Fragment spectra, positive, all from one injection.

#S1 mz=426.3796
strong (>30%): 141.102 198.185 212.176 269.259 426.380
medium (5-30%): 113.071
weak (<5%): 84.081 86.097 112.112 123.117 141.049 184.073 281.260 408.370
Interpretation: Low-mass fragments fit 113.071 C5H9N2O+. Tentative formulas, best first: C23H48N5O2+ (98% of fragment height). Retention time: 177 s.

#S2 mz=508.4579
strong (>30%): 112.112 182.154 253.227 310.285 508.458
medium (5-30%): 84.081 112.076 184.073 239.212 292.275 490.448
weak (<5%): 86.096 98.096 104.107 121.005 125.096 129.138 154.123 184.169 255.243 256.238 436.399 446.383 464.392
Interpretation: Ion formula probably C29H58N5O2+. Estimated probability 0.51. Retention time: 178 s.
Ranked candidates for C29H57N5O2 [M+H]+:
- CCC=CCCC(=O)N(CCCCNCCCN(CCCNC)C(=O)CCC=CCC)CCCNC: 0.37
- something else: 0.63
Fragment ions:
- 508.458 precursor
- 490.448 C29H56N5O+ loss of H2O
- 310.285 C18H36N3O+
- 292.275 C18H34N3+
- 256.238 C14H30N3O+
- 253.227 C15H29N2O+
- 239.212 C14H27N2O+
- 182.154 C11H20NO+
- 112.112 C7H14N+
- 112.076 C6H10NO+
- 84.081 C5H10N+

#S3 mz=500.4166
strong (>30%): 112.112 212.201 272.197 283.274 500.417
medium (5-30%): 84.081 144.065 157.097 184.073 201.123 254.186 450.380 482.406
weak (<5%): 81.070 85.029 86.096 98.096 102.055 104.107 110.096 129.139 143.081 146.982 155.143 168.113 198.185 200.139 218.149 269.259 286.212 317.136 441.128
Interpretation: Ion formula probably C26H54N5O4+. This ion alone may not settle the call. Estimated probability 0.57. Retention time: 179 s.
Fragment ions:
- 500.417 precursor
- 482.406 C26H52N5O3+ loss of H2O
- 450.380 C25H48N5O2+ loss of CH6O2
- 283.274 C17H35N2O+
- 272.197 C13H26N3O3+
- 269.259 C16H33N2O+
- 254.186 C13H24N3O2+
- 212.201 C13H26NO+
- 201.123 C9H17N2O3+
- 198.185 C12H24NO+
- 157.097 C7H13N2O2+
- 144.065 C6H10NO3+
- 112.112 C7H14N+
- 84.081 C5H10N+

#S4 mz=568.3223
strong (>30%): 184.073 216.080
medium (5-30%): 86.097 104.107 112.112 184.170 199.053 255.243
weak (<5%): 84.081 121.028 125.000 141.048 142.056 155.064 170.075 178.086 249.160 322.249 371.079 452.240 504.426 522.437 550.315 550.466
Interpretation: A weak lead: PC 18:1;O2, C26H50NO10P, [M+H]+. Estimated probability 0.82. Retention time: 181 s.
Fragment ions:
- 216.080 C16H10N+
- 184.170 C11H22NO+
- 125.000 C2H6O4P+
- 112.112 C7H14N+
- 104.107 C5H14NO+
- 86.097 C5H12N+

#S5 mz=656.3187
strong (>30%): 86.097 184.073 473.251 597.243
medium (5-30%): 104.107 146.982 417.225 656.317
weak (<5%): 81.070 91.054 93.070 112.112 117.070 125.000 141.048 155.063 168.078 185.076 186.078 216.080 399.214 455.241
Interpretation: Ion formula probably C30H52NNaO11P+. Estimated probability 0.61. Retention time: 181 s.
Fragment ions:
- 656.317 precursor
- 597.243 C27H43NaO11P+ loss of C3H9N
- 216.080 C16H10N+
- 146.982 C2H5NaO4P+
- 104.107 C5H14NO+
- 86.097 C5H12N+

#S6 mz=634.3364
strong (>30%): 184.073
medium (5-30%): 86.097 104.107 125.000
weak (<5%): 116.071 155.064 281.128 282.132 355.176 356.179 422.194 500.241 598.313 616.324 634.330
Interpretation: Likely formula C30H52NO11P ([M+H]+, ion C30H53NO11P+). Estimated probability 0.71. Retention time: 185 s.
Fragment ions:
- 634.330 precursor
- 125.000 C2H6O4P+
- 104.107 C5H14NO+
- 86.097 C5H12N+

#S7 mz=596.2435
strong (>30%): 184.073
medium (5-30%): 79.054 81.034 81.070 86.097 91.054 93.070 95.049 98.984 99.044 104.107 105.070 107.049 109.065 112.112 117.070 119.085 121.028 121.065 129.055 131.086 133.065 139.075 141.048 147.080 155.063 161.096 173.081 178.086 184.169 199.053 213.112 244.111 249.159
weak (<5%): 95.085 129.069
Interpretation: Low-mass fragments fit 131.086 C10H11+, 119.085 C9H11+, 117.070 C9H9+, 112.112 C7H14N+, 105.070 C8H9+, 104.107 C5H14NO+, 93.070 C7H9+, 91.054 C7H7+, 86.097 C5H12N+, 81.070 C6H9+, 79.054 C6H7+. Tentative formulas, best first: C39H34NO5+ (96% of fragment height). Retention time: 185 s.

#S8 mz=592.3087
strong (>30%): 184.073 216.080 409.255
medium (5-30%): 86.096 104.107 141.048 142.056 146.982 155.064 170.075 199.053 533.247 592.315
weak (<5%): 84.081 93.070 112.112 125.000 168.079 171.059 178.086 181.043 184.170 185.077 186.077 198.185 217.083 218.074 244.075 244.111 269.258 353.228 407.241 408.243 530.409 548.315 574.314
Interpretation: Low-mass fragments fit 104.107 C5H14NO+, 86.096 C5H12N+. Retention time: 185 s.

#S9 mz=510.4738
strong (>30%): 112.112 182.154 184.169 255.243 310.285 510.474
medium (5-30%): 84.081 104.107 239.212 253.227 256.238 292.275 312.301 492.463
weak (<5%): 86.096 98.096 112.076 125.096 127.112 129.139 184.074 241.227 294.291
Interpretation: Low-mass fragments fit 112.112 C7H14N+, 104.107 C5H14NO+, 84.081 C5H10N+. Retention time: 187 s.

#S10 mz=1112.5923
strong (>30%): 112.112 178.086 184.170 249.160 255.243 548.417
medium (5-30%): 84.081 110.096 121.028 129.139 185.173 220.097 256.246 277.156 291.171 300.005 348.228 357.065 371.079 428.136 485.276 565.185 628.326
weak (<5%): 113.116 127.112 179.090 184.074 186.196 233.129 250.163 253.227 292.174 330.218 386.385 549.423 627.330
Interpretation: Low-mass fragments fit 129.139 C7H17N2+, 112.112 C7H14N+, 110.096 C7H12N+, 84.081 C5H10N+. Possible markers: 84.081 (lysine or pipecolate immonium). Retention time: 188 s.

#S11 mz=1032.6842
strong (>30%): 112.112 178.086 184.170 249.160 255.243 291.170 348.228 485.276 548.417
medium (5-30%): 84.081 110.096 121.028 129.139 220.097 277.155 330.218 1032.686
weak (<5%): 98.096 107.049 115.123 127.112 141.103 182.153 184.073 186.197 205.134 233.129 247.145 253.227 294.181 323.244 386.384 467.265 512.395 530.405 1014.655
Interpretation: Low-mass fragments fit 129.139 C7H17N2+, 112.112 C7H14N+, 110.096 C7H12N+, 84.081 C5H10N+. Possible markers: 84.081 (lysine or pipecolate immonium). Retention time: 190 s.

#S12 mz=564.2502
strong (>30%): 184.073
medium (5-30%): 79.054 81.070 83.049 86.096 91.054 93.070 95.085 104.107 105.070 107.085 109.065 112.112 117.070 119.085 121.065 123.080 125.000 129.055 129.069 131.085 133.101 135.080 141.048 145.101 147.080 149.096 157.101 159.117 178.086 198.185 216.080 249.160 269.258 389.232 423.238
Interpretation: Low-mass fragments fit 159.117 C12H15+, 157.101 C12H13+, 145.101 C11H13+, 133.101 C10H13+, 131.085 C10H11+, 129.069 C10H9+, 119.085 C9H11+, 117.070 C9H9+, 112.112 C7H14N+, 107.085 C8H11+, 105.070 C8H9+, 104.107 C5H14NO+, 95.085 C7H11+, 93.070 C7H9+, 91.054 C7H7+, 86.096 C5H12N+, 81.070 C6H9+, 79.054 C6H7+. Retention time: 192 s.

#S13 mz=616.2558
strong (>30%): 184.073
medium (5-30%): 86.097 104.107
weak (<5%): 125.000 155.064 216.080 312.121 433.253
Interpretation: Low-mass fragments fit 104.107 C5H14NO+, 86.097 C5H12N+. Retention time: 192 s.

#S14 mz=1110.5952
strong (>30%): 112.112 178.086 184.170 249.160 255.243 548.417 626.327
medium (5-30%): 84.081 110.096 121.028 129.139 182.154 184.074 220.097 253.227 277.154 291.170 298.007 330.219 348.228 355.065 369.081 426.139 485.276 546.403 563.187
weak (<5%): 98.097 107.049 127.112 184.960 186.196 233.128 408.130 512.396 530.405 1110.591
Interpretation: Low-mass fragments fit 129.139 C7H17N2+, 112.112 C7H14N+, 110.096 C7H12N+, 84.081 C5H10N+. Possible markers: 84.081 (lysine or pipecolate immonium). Retention time: 192 s.

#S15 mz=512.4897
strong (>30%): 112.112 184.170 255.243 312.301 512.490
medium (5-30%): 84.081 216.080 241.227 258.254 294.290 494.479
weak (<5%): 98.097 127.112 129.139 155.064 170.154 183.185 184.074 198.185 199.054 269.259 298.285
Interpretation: Low-mass fragments fit 112.112 C7H14N+, 84.081 C5H10N+. Retention time: 196 s.

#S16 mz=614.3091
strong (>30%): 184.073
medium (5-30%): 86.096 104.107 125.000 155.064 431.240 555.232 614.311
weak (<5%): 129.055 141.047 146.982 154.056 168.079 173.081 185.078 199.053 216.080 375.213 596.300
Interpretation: Low-mass fragments fit 104.107 C5H14NO+, 86.096 C5H12N+. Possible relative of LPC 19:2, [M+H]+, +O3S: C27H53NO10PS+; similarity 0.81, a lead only. Retention time: 197 s.

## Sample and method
Source: Tunicata
Mass spectrometer: 6545 Q-TOF LC/MS
Preparation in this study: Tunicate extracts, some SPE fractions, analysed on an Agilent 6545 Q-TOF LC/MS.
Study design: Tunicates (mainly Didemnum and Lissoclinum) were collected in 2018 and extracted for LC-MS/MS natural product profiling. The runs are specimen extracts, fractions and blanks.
Method: Agilent 6545 Q-TOF LC/MS
Material: tunicate
Project: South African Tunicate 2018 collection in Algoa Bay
